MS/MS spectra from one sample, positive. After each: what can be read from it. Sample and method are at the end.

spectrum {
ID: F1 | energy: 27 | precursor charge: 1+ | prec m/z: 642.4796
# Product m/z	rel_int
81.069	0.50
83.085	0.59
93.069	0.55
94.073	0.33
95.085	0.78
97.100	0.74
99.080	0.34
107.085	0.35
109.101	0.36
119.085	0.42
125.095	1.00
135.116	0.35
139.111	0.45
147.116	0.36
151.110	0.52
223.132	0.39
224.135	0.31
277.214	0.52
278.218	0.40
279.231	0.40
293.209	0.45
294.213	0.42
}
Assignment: Fragments with one fitting formula: 135.116 C10H15+, 119.085 C9H11+, 109.101 C8H13+, 107.085 C8H11+, 97.100 C7H13+, 95.085 C7H11+, 93.069 C7H9+, 83.085 C6H11+, 81.069 C6H9+. Retention 5.8 min.

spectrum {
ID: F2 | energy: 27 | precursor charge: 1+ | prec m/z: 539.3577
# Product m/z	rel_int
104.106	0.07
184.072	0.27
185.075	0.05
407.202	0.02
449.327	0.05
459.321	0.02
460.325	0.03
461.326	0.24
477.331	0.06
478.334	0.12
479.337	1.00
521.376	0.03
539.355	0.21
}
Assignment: Neutral losses: C2H4O2 to 479.337. Fragments with one fitting formula: 104.106 C5H14NO+. Retention 5.8 min.

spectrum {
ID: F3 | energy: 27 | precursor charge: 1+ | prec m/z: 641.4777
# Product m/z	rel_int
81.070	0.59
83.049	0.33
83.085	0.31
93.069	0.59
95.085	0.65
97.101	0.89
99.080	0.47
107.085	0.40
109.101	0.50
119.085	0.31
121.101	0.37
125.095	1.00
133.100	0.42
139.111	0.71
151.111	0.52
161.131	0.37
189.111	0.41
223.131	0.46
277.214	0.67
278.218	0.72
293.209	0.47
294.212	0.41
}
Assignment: Fragments with one fitting formula: 133.100 C10H13+, 121.101 C9H13+, 119.085 C9H11+, 109.101 C8H13+, 107.085 C8H11+, 97.101 C7H13+, 95.085 C7H11+, 93.069 C7H9+, 83.085 C6H11+, 81.070 C6H9+. Retention 5.8 min.

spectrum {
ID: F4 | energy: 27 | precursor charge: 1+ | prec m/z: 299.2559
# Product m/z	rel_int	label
81.069	1.00	C6H9+
83.085	0.54	C6H11+
95.085	0.82	C7H11+
97.101	0.82	C7H13+
104.987	0.31
107.085	0.34	C8H11+
109.101	0.51	C8H13+
121.100	0.43	C9H13+
123.116	0.48	C9H15+
133.100	0.40	C10H13+
147.115	0.33	C11H15+
175.147	0.43
176.889	0.25
253.083	0.27
}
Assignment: Likely formula C18H34O3 ([M+H]+, ion C18H35O3+). Retention 5.7 min.

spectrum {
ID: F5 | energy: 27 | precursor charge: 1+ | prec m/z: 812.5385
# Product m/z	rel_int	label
86.096	0.03
184.072	1.00	C5H15NO4P+
812.538	0.03	C44H79NO10P+ precursor
}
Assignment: Probably PC 36:5;O2, C44H78NO10P, as [M+H]+. Retention 5.8 min.

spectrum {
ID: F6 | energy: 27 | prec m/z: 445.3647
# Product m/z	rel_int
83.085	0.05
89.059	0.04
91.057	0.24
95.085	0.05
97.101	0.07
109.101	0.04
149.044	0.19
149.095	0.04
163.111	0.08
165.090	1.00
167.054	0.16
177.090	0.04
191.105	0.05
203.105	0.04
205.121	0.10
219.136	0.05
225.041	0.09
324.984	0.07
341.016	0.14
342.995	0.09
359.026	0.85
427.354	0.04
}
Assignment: Best ion formula, uncertain: C29H49O3+. Much of the strong signal is not assigned to this ion. The spectrum may be mixed. Retention 5.8 min.

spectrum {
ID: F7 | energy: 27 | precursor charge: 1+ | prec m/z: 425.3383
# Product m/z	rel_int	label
81.069	0.41	C6H9+
90.976	0.54
93.069	0.36	C7H9+
95.085	1.00	C7H11+
107.085	0.56	C8H11+
109.101	0.78	C8H13+
119.084	0.39	C9H11+
121.100	0.66	C9H13+
123.116	0.51	C9H15+
133.100	0.40	C10H13+
135.116	0.55	C10H15+
147.116	0.41	C11H15+
149.132	0.58	C11H17+
161.028	0.61
161.131	0.51	C12H17+
163.147	0.44	C12H19+
175.147	0.48	C13H19+
177.162	0.42	C13H21+
189.162	0.37	C14H21+
220.933	0.83
245.225	0.38	C18H29+
425.338	0.99	C29H45O2+ precursor
}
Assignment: Best ion formula, uncertain: C29H45O2+. Retention 5.8 min.

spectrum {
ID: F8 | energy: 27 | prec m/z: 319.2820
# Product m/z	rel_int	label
81.070	0.42	C6H9+
83.049	0.07	C5H7O+
83.085	0.31	C6H11+
85.064	0.22	C5H9O+
85.101	0.62	C6H13+
91.054	0.13	C7H7+
95.085	0.10	C7H11+
97.100	0.12	C7H13+
99.043	0.24	C5H7O2+
103.075	0.96	C5H11O2+
107.085	0.11	C8H11+
109.064	0.23	C7H9O+
109.100	0.24	C8H13+
127.075	0.14	C7H11O2+
133.100	1.00	C10H13+
147.079	0.21
149.095	0.27
155.105	0.13	C9H15O2+
173.131	0.09
180.835	0.08
187.147	0.08
301.178	0.08
}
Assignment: Best ion formula, uncertain: C18H39O4+. The spectrum may be mixed. Retention 5.8 min.

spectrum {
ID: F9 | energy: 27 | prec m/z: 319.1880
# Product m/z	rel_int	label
79.054	0.15	C6H7+
81.069	0.37	C6H9+
83.049	0.10	C5H7O+
83.085	0.24	C6H11+
85.064	0.22	C5H9O+
85.101	0.61	C6H13+
91.054	0.10	C7H7+
93.069	0.12	C7H9+
95.085	0.10	C7H11+
97.101	0.14	C7H13+
99.043	0.22	C5H7O2+
103.075	0.96	C5H11O2+
109.064	0.23	C7H9O+
109.100	0.19	C8H13+
111.080	0.12	C7H11O+
127.074	0.19	C7H11O2+
133.100	1.00	C10H13+
147.080	0.36	C10H11O+
149.095	0.35	C10H13O+
155.105	0.13	C9H15O2+
187.111	0.11	C13H15O+
319.191	0.23	C19H27O4+ precursor
}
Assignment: Likely formula C19H26O4 ([M+H]+, ion C19H27O4+). The spectrum may be mixed. Retention 5.8 min.

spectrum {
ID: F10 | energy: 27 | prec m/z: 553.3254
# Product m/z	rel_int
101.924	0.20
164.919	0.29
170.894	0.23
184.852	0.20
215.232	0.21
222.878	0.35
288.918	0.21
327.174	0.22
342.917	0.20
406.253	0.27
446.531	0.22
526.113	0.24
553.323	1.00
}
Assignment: Best ion formula, uncertain: C32H50KO5+. This ion alone may not settle the call. Much of the strong signal is not assigned to this ion. Retention 5.7 min.

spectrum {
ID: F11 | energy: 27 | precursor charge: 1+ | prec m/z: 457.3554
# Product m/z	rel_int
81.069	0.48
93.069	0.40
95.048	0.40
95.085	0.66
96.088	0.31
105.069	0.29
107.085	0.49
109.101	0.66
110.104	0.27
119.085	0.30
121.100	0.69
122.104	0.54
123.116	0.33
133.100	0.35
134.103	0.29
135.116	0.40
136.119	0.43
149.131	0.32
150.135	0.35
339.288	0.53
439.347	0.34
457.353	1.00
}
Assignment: Fragments with one fitting formula: 135.116 C10H15+, 123.116 C9H15+, 121.100 C9H13+, 119.085 C9H11+, 109.101 C8H13+, 107.085 C8H11+, 95.085 C7H11+, 81.069 C6H9+. Retention 5.7 min.

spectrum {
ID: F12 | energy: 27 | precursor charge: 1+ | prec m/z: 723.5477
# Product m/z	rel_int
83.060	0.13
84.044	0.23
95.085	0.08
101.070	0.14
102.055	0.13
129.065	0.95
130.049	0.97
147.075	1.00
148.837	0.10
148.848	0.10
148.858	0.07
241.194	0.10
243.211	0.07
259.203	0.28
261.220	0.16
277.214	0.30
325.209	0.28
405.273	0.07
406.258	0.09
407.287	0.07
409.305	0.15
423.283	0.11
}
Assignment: Fragments with one fitting formula: 130.049 C5H8NO3+, 102.055 C4H8NO2+, 101.070 C4H9N2O+, 95.085 C7H11+, 84.044 C4H6NO+, 83.060 C4H7N2+. Often a marker: 84.044 (glutamate or glutamine fragment); isomers are possible. Retention 5.8 min.

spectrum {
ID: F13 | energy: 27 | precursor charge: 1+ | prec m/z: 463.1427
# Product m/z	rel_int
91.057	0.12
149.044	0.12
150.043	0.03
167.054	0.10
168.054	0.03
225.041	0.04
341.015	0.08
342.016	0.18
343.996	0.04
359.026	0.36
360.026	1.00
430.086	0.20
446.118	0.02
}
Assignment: Reads as siloxane background ion. A better scan would help confirm this. Retention 5.7 min.

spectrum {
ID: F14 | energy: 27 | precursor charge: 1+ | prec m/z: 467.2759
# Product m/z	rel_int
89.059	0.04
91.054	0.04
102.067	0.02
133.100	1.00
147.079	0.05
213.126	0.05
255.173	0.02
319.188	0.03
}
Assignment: Tentative formulas, best first: C22H44O8P+, score 0.40; C24H39N2O7+, score 0.27. Fragments with one fitting formula: 133.100 C10H13+. Retention 5.8 min.

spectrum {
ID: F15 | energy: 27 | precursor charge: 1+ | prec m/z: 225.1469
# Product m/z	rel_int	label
81.069	0.12	C6H9+
83.085	0.07	C6H11+
91.054	0.06	C7H7+
93.069	1.00	C7H9+
95.085	0.19	C7H11+
97.064	0.07	C6H9O+
105.066	0.05
105.069	0.13	C8H9+
107.085	0.12	C8H11+
109.100	0.12	C8H13+
111.080	0.13	C7H11O+
117.945	0.05
119.085	0.18	C9H11+
119.994	0.05
121.101	0.49	C9H13+
133.100	0.72	C10H13+ (loss of C3H8O3)
147.116	0.07	C11H15+ (loss of C2H6O3)
149.095	0.08	C10H13O+ (loss of C3H8O2)
151.111	0.17	C10H15O+ (loss of C3H6O2)
161.095	0.06	C11H13O+ (loss of C2H8O2)
161.131	0.31	C12H17+ (loss of CH2O2 + H2O)
175.147	0.05
}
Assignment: Likely formula C13H20O3 ([M+H]+, ion C13H21O3+). Retention 5.7 min.

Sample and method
Organism: Helicoverpa armigera
Mass spectrometer: Thermo Fusion Tribrid Orbitrap
Study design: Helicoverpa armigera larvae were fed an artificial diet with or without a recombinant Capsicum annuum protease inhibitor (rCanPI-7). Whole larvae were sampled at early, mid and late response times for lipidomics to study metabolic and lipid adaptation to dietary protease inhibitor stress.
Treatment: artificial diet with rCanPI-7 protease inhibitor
Method: positive mode
Material: whole larvae
Time: mid response (12-24 h)
Medium: artificial diet
Data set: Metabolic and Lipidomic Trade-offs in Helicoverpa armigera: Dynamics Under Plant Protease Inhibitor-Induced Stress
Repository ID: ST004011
